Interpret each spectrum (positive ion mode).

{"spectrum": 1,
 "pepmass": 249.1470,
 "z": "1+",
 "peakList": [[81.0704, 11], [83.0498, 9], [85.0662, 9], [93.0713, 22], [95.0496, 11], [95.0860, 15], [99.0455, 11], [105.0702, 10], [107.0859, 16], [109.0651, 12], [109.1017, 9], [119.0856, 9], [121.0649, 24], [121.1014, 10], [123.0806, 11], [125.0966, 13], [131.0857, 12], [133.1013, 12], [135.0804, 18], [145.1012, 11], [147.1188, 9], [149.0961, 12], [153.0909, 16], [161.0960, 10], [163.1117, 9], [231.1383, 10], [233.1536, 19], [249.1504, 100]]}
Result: Low-mass fragments fit 145.1012 C11H13+, 131.0857 C10H11+, 121.0649 C8H9O+, 109.0651 C7H9O+, 107.0859 C8H11+, 95.0860 C7H11+, 95.0496 C6H7O+, 81.0704 C6H9+. Formula: undetermined. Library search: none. Retention time: 252 s.

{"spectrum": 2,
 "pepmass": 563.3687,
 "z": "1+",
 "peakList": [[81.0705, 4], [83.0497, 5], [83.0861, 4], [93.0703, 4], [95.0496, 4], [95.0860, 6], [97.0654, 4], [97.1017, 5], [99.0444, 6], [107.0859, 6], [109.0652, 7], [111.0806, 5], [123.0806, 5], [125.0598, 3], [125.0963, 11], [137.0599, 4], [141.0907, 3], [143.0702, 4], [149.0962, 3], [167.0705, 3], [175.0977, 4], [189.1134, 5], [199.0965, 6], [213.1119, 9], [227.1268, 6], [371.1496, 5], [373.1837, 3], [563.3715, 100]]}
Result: Low-mass fragments fit 111.0806 C7H11O+, 109.0652 C7H9O+, 107.0859 C8H11+, 99.0444 C5H7O2+, 97.1017 C7H13+, 95.0860 C7H11+, 83.0497 C5H7O+, 81.0705 C6H9+. Candidate ion formulas, none certain: C31H51N2O7+ 0.43. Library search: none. Retention time: 253 s.

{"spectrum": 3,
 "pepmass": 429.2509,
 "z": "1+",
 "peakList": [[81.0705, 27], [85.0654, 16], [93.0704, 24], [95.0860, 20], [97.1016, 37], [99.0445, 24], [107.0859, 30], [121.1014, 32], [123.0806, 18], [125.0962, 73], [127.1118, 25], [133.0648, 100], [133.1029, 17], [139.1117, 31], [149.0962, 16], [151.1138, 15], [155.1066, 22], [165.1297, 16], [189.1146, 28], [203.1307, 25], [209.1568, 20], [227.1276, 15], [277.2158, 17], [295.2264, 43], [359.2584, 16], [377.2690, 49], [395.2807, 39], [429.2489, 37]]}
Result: Low-mass fragments fit 155.1066 C9H15O2+, 139.1117 C9H15O+, 127.1118 C8H15O+, 107.0859 C8H11+, 99.0445 C5H7O2+, 97.1016 C7H13+, 93.0704 C7H9+, 81.0705 C6H9+. Formula: undetermined. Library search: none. Retention time: 253 s.

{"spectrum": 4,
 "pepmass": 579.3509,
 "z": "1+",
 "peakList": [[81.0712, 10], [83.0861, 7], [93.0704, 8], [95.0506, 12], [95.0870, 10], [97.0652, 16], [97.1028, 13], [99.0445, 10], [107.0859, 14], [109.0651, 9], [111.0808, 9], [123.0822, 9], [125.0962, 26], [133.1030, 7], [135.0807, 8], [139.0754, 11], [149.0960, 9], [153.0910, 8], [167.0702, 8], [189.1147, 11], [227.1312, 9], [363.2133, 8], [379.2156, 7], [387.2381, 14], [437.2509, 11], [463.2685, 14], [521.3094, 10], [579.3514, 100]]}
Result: Tentative composition C30H52NaO9+. This ion alone may not settle the call. Confidence 0.75. Retention time: 254 s.

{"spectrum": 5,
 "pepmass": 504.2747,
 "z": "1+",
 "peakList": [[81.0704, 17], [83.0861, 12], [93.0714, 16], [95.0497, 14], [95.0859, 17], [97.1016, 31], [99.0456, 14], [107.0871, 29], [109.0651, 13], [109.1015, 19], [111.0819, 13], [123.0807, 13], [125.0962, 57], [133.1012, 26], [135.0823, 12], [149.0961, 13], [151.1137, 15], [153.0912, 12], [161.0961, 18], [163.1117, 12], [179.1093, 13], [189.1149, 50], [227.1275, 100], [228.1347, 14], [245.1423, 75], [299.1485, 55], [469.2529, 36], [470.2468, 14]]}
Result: Low-mass fragments fit 163.1117 C11H15O+, 109.1015 C8H13+, 109.0651 C7H9O+, 97.1016 C7H13+, 95.0859 C7H11+, 95.0497 C6H7O+, 83.0861 C6H11+, 81.0704 C6H9+. Formula: undetermined. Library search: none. Retention time: 254 s.

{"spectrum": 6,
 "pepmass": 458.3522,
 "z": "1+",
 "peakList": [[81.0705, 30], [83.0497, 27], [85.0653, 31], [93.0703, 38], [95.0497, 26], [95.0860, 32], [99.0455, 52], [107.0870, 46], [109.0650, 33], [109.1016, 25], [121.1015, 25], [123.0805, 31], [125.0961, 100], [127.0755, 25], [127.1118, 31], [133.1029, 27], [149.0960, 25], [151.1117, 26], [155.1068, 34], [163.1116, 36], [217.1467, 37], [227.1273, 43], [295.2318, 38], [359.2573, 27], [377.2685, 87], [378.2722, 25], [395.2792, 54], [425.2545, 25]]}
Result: Low-mass fragments fit 163.1116 C11H15O+, 155.1068 C9H15O2+, 127.1118 C8H15O+, 109.0650 C7H9O+, 95.0860 C7H11+, 93.0703 C7H9+, 85.0653 C5H9O+, 81.0705 C6H9+. Formula: undetermined. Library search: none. Retention time: 254 s.

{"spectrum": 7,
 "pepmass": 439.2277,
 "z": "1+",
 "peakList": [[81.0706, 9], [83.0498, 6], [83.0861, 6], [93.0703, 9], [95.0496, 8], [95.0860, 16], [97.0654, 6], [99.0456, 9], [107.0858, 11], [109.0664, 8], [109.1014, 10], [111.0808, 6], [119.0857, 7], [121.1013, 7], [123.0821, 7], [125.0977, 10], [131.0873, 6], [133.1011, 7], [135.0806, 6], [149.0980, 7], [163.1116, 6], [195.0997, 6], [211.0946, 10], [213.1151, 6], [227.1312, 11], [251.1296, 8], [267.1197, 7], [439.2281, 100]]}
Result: Low-mass fragments fit 119.0857 C9H11+, 109.1014 C8H13+, 107.0858 C8H11+, 95.0860 C7H11+, 95.0496 C6H7O+, 93.0703 C7H9+, 83.0861 C6H11+, 81.0706 C6H9+. Formula: undetermined. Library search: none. Retention time: 255 s.

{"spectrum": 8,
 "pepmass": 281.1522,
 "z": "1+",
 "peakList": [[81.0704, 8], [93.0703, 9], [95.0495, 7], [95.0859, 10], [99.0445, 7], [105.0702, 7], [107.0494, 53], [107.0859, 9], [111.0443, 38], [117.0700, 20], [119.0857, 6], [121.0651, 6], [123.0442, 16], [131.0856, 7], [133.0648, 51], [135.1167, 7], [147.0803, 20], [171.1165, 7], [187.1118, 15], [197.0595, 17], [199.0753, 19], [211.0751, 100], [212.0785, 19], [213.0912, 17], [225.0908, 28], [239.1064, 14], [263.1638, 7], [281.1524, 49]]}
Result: Precursor loses C3H6 to 239.1064, C4H8 to 225.0908. Ion C19H21O2+, likely [M+H]+ of C19H20O2; structure open. Confidence 0.84. Retention time: 256 s.
Structure candidates for C19H20O2 [M+H]+, most likely first: Oc1ccc2cc1Oc1ccc(cc1)CCCC=CCC2 0.46 | not listed 0.54

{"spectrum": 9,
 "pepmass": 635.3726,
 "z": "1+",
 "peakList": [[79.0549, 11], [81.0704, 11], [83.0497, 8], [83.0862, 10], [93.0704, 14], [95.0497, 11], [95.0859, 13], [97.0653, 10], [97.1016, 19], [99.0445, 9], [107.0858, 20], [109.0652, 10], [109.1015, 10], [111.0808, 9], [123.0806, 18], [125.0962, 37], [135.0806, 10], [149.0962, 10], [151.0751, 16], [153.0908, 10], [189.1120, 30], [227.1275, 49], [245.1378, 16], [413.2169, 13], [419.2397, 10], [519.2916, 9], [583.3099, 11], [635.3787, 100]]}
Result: Low-mass fragments fit 107.0858 C8H11+, 97.1016 C7H13+, 95.0859 C7H11+, 95.0497 C6H7O+, 93.0704 C7H9+, 83.0862 C6H11+, 81.0704 C6H9+, 79.0549 C6H7+. Candidate ion formulas, none certain: C42H51O5+ 0.39. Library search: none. Retention time: 256 s.

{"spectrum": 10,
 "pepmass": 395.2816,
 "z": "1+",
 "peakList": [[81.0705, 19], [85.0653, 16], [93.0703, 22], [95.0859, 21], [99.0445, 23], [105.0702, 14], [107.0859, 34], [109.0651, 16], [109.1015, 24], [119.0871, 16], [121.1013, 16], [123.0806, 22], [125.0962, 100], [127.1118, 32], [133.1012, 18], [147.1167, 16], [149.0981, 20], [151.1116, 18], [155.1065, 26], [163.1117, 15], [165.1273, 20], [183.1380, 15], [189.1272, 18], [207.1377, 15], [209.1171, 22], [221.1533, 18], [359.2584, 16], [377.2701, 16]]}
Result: Low-mass fragments fit 165.1273 C11H17O+, 155.1065 C9H15O2+, 127.1118 C8H15O+, 109.1015 C8H13+, 107.0859 C8H11+, 99.0445 C5H7O2+, 95.0859 C7H11+, 93.0703 C7H9+. Candidate ion formulas, none certain: C20H43O5S+ 0.12; C22H40N2O2P+ 0.10. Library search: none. Retention time: 257 s.

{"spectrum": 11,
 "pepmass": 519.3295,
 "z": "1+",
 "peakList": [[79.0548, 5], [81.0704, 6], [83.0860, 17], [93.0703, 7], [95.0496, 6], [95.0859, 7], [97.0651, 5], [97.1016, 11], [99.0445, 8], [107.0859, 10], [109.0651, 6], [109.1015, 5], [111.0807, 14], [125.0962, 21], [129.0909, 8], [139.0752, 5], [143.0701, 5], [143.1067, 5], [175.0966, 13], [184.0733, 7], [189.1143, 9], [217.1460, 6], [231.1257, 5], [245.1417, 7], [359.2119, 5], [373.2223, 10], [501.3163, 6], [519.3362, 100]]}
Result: Low-mass fragments fit 129.0909 C7H13O2+, 111.0807 C7H11O+, 107.0859 C8H11+, 99.0445 C5H7O2+, 97.1016 C7H13+, 95.0859 C7H11+, 93.0703 C7H9+, 83.0860 C6H11+. Formula: undetermined. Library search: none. Retention time: 258 s.

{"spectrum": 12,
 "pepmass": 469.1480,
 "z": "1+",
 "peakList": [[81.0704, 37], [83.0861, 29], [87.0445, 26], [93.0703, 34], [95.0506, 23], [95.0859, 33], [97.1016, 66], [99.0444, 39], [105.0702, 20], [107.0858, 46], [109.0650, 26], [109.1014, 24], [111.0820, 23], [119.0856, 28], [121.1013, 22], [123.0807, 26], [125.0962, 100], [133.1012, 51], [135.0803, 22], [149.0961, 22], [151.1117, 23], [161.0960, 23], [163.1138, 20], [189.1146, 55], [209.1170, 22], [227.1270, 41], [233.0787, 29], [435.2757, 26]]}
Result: Low-mass fragments fit 119.0856 C9H11+, 107.0858 C8H11+, 99.0444 C5H7O2+, 97.1016 C7H13+, 95.0859 C7H11+, 93.0703 C7H9+, 83.0861 C6H11+, 81.0704 C6H9+. Formula: undetermined. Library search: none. Retention time: 258 s.

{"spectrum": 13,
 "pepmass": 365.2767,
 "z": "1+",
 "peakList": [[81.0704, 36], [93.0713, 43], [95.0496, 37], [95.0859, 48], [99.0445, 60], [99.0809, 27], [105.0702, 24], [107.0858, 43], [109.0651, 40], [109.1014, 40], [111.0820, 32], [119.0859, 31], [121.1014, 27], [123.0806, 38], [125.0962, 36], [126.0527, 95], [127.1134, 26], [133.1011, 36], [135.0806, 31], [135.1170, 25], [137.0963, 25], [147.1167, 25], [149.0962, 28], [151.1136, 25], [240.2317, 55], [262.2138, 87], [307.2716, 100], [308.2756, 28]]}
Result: Low-mass fragments fit 119.0859 C9H11+, 109.1014 C8H13+, 109.0651 C7H9O+, 107.0858 C8H11+, 99.0445 C5H7O2+, 95.0859 C7H11+, 95.0496 C6H7O+, 81.0704 C6H9+. Formula: undetermined. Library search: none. Retention time: 259 s.

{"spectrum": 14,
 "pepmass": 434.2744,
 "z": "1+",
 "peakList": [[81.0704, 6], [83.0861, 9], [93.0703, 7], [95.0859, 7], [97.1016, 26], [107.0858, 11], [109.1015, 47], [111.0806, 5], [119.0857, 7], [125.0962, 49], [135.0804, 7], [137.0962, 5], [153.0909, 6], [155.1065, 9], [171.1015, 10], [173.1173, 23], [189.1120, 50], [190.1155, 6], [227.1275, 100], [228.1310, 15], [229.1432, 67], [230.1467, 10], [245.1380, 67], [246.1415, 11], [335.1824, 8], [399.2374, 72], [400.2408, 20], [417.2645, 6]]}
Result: Precursor loses H2O + NH3 to 399.2374. Ion C21H40NO8+, likely [M+NH4]+ of C21H36O8; structure open. Confidence 0.99. Retention time: 259 s.

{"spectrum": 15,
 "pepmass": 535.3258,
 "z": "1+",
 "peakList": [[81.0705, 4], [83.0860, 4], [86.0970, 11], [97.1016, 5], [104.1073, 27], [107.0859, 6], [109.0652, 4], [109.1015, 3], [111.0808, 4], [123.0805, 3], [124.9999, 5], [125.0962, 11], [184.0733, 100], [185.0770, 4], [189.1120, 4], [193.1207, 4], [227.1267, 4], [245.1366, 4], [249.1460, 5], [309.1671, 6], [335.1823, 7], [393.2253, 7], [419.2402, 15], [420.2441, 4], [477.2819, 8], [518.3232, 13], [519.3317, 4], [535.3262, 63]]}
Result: Low-mass fragments fit 107.0859 C8H11+, 104.1073 C5H14NO+, 97.1016 C7H13+, 86.0970 C5H12N+. Formula: undetermined. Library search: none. Retention time: 259 s.

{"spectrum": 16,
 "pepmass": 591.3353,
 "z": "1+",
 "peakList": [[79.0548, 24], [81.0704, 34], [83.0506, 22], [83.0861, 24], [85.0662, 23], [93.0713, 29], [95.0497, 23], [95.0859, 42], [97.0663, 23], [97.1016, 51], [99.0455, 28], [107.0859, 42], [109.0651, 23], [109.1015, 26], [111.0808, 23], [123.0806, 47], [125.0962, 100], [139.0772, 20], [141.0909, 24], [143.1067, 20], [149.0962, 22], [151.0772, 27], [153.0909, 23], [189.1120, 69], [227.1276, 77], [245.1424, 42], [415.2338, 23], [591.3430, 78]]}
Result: Low-mass fragments fit 141.0909 C8H13O2+, 109.1015 C8H13+, 107.0859 C8H11+, 97.1016 C7H13+, 95.0859 C7H11+, 83.0861 C6H11+, 81.0704 C6H9+, 79.0548 C6H7+. Formula: undetermined. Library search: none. Retention time: 261 s.

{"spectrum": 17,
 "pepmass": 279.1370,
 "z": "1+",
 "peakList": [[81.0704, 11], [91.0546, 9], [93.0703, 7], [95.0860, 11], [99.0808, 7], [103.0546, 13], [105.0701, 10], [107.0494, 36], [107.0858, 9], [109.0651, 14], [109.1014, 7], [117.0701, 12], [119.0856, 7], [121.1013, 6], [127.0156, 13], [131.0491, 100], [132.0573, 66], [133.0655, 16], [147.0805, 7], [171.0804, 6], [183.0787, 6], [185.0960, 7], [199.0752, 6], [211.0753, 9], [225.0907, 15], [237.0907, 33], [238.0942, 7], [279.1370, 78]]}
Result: Precursor loses C3H6 to 237.0907. Fragment formulas: 237.0907 C16H13O2+, 131.0491 C9H7O+, 107.0494 C7H7O+. Tentative composition C19H19O2+. Confidence 0.68. Retention time: 262 s.

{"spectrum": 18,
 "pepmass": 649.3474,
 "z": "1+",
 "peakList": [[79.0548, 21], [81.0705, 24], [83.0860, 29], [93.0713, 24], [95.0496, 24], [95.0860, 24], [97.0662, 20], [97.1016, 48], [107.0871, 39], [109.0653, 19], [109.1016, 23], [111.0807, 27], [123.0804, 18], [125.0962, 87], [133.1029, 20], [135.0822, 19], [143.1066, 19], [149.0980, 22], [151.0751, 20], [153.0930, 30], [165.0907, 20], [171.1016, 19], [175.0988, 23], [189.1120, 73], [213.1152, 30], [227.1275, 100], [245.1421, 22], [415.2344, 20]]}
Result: Low-mass fragments fit 111.0807 C7H11O+, 109.1016 C8H13+, 97.1016 C7H13+, 95.0860 C7H11+, 95.0496 C6H7O+, 83.0860 C6H11+, 81.0705 C6H9+, 79.0548 C6H7+. Formula: undetermined. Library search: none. Retention time: 262 s.

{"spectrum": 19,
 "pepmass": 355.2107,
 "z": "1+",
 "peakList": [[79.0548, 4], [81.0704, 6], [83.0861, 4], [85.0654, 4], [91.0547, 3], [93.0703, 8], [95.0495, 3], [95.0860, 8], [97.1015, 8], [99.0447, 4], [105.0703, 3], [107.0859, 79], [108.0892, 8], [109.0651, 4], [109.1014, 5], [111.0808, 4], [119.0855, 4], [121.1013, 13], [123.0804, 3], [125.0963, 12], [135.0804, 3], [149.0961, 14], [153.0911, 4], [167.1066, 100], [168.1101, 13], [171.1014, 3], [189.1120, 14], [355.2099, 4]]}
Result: Fragment formulas: 189.1120 C9H17O4+, 167.1066 C10H15O2+, 107.0859 C8H11+, 93.0703 C7H9+. Ion C19H31O6+, likely [M+H]+ of C19H30O6; structure open. Confidence 0.87. Retention time: 264 s.

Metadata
Source given for the study: environmental samples
Mass spectrometer: Q-Exactive
Preparation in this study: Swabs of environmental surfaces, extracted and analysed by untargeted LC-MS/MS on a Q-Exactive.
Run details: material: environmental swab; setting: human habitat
Study: MS Human Habitat Group 2
